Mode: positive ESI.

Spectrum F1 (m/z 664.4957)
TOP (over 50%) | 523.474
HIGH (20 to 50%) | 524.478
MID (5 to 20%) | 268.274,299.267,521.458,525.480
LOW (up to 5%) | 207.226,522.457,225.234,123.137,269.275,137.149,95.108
Best ion formula, uncertain: C35H71NO8P+. Class: Glycerophospholipids. This scan alone may not settle the call. Retention time: 629 s.
Peaks:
- 523.474 = C33H63O4+
- 522.457 = C32H60NO4+
- 521.458 = C33H61O4+

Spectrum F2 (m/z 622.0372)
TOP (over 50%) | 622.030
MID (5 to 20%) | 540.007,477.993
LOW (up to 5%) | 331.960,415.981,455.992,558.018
Reads as inorganic or metal-containing ion. This scan alone may not settle the call. Retention time: 657 s.

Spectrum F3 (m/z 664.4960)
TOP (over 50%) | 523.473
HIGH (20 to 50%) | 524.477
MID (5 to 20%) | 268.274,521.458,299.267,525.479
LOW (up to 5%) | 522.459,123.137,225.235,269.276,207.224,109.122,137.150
Best ion formula, uncertain: C35H71NO8P+. This scan alone may not settle the call. Retention time: 580 s.
Peaks:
- 523.473 = C33H63O4+
- 521.458 = C33H61O4+

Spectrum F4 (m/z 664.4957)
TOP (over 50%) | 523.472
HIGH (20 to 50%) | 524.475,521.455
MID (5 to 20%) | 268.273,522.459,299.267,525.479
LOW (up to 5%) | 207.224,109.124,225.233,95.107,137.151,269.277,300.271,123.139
Best ion formula, uncertain: C35H71NO8P+. This scan alone may not settle the call. Retention time: 788 s.
Peaks:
- 523.472 = C33H63O4+

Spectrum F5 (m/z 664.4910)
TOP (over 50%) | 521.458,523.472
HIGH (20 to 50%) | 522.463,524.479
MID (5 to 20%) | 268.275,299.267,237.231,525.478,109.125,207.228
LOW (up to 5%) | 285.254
Probably PE 30:0, C35H70NO8P, as [M+H]+. This scan alone may not settle the call. Retention time: 488 s.
Peaks:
- 523.472 = C33H63O4+
- 521.458 = C33H61O4+

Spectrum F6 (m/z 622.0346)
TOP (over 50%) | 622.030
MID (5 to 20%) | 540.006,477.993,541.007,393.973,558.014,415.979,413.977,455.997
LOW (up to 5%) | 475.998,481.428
Reads as inorganic or metal-containing ion. This scan alone may not settle the call. Retention time: 576 s.

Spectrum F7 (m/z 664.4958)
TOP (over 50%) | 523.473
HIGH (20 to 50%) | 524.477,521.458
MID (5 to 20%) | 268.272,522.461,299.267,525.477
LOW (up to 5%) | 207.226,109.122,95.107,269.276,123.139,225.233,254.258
Best ion formula, uncertain: C35H71NO8P+. This scan alone may not settle the call. Retention time: 545 s.
Peaks:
- 523.473 = C33H63O4+
- 521.458 = C33H61O4+

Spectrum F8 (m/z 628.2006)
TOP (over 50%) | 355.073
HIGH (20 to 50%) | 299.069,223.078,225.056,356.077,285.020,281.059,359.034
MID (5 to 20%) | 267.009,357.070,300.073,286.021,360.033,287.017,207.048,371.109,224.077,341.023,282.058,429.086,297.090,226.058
Reads as siloxane background ion. This scan alone may not settle the call. Retention time: 611 s.

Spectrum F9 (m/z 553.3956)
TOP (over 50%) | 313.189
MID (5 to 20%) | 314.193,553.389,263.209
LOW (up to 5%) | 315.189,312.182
Best ion formula, uncertain: C30H58NaO5S+. This scan alone may not settle the call. Some main peaks are unassigned, so the spectrum may be mixed. Retention time: 685 s.

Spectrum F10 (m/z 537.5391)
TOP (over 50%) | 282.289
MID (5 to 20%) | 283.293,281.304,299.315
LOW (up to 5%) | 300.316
Best ion formula, uncertain: C34H69N2O2+. This scan alone may not settle the call. Some main peaks are unassigned, so the spectrum may be mixed. Retention time: 697 s.

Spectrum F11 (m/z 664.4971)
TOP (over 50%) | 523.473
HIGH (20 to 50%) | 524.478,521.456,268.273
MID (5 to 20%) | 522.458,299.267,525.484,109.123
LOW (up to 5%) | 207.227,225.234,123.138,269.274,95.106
Best ion formula, uncertain: C35H71NO8P+. This scan alone may not settle the call. Retention time: 663 s.
Peaks:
- 523.473 = C33H63O4+

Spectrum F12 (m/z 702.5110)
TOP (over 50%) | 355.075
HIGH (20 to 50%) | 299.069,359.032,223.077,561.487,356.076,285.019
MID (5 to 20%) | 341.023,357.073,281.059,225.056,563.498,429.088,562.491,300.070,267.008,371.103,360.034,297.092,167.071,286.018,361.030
Best ion formula, uncertain: C38H73NO8P+. This scan alone may not settle the call. Retention time: 646 s.

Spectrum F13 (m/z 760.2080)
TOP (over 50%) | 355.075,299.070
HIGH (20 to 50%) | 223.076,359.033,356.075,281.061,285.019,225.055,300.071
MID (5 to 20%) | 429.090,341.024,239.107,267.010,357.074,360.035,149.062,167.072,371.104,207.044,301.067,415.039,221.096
Reads as siloxane background ion. This scan alone may not settle the call. Retention time: 708 s.

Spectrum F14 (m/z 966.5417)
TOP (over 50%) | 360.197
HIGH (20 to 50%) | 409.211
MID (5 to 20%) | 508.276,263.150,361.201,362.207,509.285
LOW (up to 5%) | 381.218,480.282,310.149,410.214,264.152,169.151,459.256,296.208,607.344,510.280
Best ion formula, uncertain: C48H72N9O12+. This scan alone may not settle the call. Retention time: 250 s.

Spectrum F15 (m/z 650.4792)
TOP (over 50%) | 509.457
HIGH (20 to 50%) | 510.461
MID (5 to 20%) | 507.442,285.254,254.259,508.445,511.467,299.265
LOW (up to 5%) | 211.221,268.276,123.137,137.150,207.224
Best ion formula, uncertain: C34H69NO8P+. Class: Glycerophospholipids. This scan alone may not settle the call. Retention time: 572 s.
Peaks:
- 509.457 = C32H61O4+
- 507.442 = C32H59O4+

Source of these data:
Listed for the study as a whole: Xanthomonas retroflexus, Paenibacillus amylolyticus
Acquired on: microTOF LC
Preparation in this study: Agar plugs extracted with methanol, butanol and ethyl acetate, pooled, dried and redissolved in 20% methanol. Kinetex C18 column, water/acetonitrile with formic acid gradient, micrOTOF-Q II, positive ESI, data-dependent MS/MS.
Medium: 50% tryptic soy agar
Time: 48 h
Extract: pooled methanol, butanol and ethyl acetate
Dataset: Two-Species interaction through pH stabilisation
